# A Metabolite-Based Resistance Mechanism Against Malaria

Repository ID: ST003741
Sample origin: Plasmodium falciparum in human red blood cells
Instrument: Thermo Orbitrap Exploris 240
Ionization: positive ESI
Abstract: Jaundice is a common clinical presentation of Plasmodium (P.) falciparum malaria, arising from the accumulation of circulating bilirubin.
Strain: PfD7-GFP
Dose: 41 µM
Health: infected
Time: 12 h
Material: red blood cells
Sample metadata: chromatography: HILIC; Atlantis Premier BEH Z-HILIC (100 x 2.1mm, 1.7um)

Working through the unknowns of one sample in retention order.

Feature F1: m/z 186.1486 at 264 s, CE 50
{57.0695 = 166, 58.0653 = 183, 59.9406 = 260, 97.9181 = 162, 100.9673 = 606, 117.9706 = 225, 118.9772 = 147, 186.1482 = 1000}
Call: Tentative composition C10H20NO2+. Some main peaks are unassigned, so the spectrum may be mixed. The spectrum may be mixed.

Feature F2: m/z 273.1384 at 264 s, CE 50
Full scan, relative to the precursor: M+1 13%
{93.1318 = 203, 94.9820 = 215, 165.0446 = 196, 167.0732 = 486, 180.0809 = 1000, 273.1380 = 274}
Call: The ion is C19H17N2+. A better scan would help confirm this. Estimated probability 0.94.
Chance of each structure for C19H16N2 [M+H]+: N,N'-diphenylbenzenecarboximidamide, c1ccc(N=C(Nc2ccccc2)c2ccccc2)cc1, p=29%; N-(benzhydrylideneamino)aniline, c1ccc(NN=C(c2ccccc2)c2ccccc2)cc1, p=4%; 1,3-diphenyl-2H-benzimidazole, c1ccc(N2CN(c3ccccc3)c3ccccc32)cc1, p=3%; something else, p=64%
Peak assignments: 273.1380: C19H17N2+ precursor; 180.0809: C13H10N+; 167.0732: C12H9N+•

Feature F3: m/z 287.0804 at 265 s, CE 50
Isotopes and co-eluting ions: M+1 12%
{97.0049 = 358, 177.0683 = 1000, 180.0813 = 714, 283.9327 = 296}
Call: Tentative composition C9H21O6P2+. Estimated probability 0.56.
Chance of each structure for C9H20O6P2 [M+H]+: CCC1(COP(C)(=O)OC)COP(C)(=O)OC1, p=49%; something else, p=51%
Peak assignments: 177.0683: C7H14O3P+; 97.0049: CH6O3P+

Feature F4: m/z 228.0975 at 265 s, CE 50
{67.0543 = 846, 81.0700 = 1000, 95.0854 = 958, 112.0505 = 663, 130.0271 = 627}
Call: Tentatively Deoxycytidine, N=c1ccn(C2CC(O)C(CO)O2)c(O)n1 (C9H13N3O4, [M+H]+). A better scan would help confirm this. Estimated probability 0.60. The spectrum may be mixed.
Chance of each structure for C9H13N3O4 [M+H]+: Deoxycytidine, N=c1ccn(C2CC(O)C(CO)O2)c(O)n1, p=60%; something else, p=40%
Peak assignments: 112.0505: C4H6N3O+; 95.0854: C7H11+; 81.0700: C6H9+; 67.0543: C5H7+

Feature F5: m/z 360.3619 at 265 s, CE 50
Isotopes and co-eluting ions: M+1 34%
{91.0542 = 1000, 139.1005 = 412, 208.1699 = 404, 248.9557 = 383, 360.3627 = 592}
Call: Tentative composition C25H46N+.

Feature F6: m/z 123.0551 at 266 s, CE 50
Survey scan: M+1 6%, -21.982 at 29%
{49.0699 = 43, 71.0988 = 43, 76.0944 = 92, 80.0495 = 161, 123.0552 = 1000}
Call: C6H7N2O+; most likely C6H6N2O as [M+H]+. No structure assigned.

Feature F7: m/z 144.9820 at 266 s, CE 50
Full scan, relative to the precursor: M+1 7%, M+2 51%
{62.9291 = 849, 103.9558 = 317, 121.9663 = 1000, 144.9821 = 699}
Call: Reads as inorganic or metal-containing ion. A better scan would help confirm this. Estimated probability 0.78.

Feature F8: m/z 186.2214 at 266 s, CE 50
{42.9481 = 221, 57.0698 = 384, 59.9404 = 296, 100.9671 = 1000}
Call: The ion is C12H28N+. The spectrum may be mixed.

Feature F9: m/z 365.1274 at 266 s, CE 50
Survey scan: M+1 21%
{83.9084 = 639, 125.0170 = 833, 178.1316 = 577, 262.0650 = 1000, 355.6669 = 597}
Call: C16H21N4O4S+; most likely C16H20N4O4S as [M+H]+. No structure assigned. A better scan would help confirm this. Estimated probability 0.82.
Chance of each structure for C16H20N4O4S [M+H]+: Hydroxytorasemide, CC(C)NC(=O)NS(=O)(=O)c1cnccc1Nc1cccc(CO)c1, p=22%; 4'-hydroxy torasemide, Cc1cc(Nc2ccncc2S(=O)(=O)NC(=O)NC(C)C)ccc1O, p=15%; something else, p=63%
Peak assignments: 262.0650: C12H12N3O2S+; 125.0170: C5H5N2S+

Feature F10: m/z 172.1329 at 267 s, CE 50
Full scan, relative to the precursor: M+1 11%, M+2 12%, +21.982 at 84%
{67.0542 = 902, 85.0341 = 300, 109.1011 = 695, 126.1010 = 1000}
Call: The ion is C9H18NO2+. Likely class: Carboxylic acids and derivatives. Estimated probability 1.00.
Peak assignments: 109.1011: C8H13+; 67.0542: C5H7+

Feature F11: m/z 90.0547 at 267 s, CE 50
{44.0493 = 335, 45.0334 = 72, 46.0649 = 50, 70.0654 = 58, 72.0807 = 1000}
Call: C3H8NO2+; most likely C3H7NO2 as [M+H]+. No structure assigned. The spectrum may be mixed.

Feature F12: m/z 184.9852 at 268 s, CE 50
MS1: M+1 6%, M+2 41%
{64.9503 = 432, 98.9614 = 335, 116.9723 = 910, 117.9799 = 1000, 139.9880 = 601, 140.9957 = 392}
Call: Reads as inorganic or metal-containing ion. Estimated probability 0.80.

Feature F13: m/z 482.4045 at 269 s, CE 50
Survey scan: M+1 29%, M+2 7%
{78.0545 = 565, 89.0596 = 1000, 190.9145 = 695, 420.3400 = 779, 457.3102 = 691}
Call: The ion is C25H56NO7+. A better scan would help confirm this. Some main peaks are unassigned, so the spectrum may be mixed.

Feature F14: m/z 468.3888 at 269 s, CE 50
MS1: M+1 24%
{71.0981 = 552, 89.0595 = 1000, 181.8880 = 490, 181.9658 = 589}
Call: Tentative composition C24H54NO7+. Some main peaks are unassigned, so the spectrum may be mixed.

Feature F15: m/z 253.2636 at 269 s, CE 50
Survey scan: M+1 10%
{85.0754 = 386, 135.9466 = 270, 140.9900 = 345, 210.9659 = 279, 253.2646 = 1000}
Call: The ion is C16H33N2+. A better scan would help confirm this.

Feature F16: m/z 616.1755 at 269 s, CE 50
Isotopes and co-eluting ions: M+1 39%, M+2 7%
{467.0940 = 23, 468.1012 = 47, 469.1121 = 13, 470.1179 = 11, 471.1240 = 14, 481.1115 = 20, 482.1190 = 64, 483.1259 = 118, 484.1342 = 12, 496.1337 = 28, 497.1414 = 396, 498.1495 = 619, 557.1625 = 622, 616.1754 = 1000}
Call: Tentative formulas, best first: C28H30N3O13+ (score 0.09, explains 98%).

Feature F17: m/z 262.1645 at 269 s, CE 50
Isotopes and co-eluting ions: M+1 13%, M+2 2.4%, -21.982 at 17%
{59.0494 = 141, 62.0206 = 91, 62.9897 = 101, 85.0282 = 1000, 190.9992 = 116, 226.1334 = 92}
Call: Tentative composition C12H24NO5+. Estimated probability 0.73.
Peak assignments: 85.0282: C4H5O2+; 59.0494: C3H7O+

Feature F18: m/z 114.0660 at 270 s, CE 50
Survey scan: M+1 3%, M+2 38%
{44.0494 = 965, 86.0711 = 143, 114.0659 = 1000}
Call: Likely Creatinine, CN1CC(=O)NC1=N (C4H7N3O, [M+H]+). Estimated probability 0.85.
Chance of each structure for C4H7N3O [M+H]+: Creatinine, CN1CC(=O)NC1=N, p=85%; something else, p=15%
Peak assignments: 114.0659: C4H8N3O+ precursor; 86.0711: C3H8N3+; 44.0494: C2H6N+

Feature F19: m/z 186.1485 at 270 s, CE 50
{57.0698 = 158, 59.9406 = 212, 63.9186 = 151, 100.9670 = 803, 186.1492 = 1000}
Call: Tentative composition C10H20NO2+. Some main peaks are unassigned, so the spectrum may be mixed. The spectrum may be mixed.

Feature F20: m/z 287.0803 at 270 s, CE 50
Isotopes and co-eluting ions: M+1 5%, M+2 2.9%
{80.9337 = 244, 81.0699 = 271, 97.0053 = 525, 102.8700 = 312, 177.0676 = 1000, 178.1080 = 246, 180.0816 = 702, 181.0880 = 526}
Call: Tentative composition C9H21O6P2+. A better scan would help confirm this.

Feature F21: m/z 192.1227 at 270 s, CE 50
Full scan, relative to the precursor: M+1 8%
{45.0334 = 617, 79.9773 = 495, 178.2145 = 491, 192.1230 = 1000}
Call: The ion is C8H18NO4+.

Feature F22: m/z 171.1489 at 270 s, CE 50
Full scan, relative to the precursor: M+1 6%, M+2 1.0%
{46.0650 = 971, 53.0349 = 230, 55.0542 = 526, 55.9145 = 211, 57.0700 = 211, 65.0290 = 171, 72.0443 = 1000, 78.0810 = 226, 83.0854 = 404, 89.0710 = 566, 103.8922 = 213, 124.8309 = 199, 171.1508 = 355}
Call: Likely 3-Cyclohexyl-1,1-dimethylurea, CN(C)C(=O)NC1CCCCC1 (C9H18N2O, [M+H]+). Likely class: Organic carbonic acids and derivatives. Estimated probability 0.89.
Chance of each structure for C9H18N2O [M+H]+: 3-Cyclohexyl-1,1-dimethylurea, CN(C)C(=O)NC1CCCCC1, p=89%; something else, p=11%
Peak assignments: 171.1508: C9H19N2O+ precursor; 89.0710: C3H9N2O+; 83.0854: C6H11+; 72.0443: C3H6NO+; 57.0700: C4H9+; 55.0542: C4H7+; 46.0650: C2H8N+

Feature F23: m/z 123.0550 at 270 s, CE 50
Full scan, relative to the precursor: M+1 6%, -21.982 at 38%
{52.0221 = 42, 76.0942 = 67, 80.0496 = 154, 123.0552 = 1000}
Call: C6H7N2O+; most likely C6H6N2O as [M+H]+. No structure assigned. Estimated probability 0.85.
Chance of each structure for C6H6N2O [M+H]+: Nicotinamide, NC(=O)c1cccnc1, p=43%; Isonicotinamide, NC(=O)c1ccncc1, p=8%; 4H-pyrrolo[1,2-e][1,2,5]oxadiazine, C1=NOc2cccn2C1, p=7%; something else, p=42%
Peak assignments: 123.0552: C6H7N2O+ precursor; 80.0496: C5H6N+

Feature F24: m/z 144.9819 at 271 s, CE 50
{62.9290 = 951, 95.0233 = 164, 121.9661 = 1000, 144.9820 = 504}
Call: Reads as inorganic or metal-containing ion. A better scan would help confirm this. Estimated probability 0.78.

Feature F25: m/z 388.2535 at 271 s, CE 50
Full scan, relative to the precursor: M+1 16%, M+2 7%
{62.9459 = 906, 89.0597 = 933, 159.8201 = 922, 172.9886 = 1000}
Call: Tentative composition C16H38NO9+. Some main peaks are unassigned, so the spectrum may be mixed.

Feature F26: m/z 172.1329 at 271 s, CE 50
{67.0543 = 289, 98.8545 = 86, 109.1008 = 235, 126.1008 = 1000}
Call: The ion is C9H18NO2+. A better scan would help confirm this. Some main peaks are unassigned, so the spectrum may be mixed. The spectrum may be mixed.

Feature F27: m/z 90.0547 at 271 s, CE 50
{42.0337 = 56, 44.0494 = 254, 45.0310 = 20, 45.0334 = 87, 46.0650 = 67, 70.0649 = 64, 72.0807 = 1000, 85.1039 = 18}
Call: C3H8NO2+; most likely C3H7NO2 as [M+H]+. No structure assigned. The spectrum may be mixed.

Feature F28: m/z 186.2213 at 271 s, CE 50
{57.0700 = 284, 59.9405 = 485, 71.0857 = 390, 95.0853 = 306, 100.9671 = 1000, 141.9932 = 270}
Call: Tentative composition C12H28N+. The spectrum may be mixed.

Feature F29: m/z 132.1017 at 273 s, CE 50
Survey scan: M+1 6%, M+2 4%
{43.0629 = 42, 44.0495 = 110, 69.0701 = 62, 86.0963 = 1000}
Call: Likely Leucine, CC(C)CC(N)C(=O)O or a close isomer (C6H13NO2, [M+H]+). Likely class: Carboxylic acids and derivatives. Estimated probability 0.82.
Chance of each structure for C6H13NO2 [M+H]+: Leucine, CC(C)CC(N)C(=O)O, p=82%; something else, p=18%
Peak assignments: 86.0963: C5H12N+; 69.0701: C5H9+; 44.0495: C2H6N+
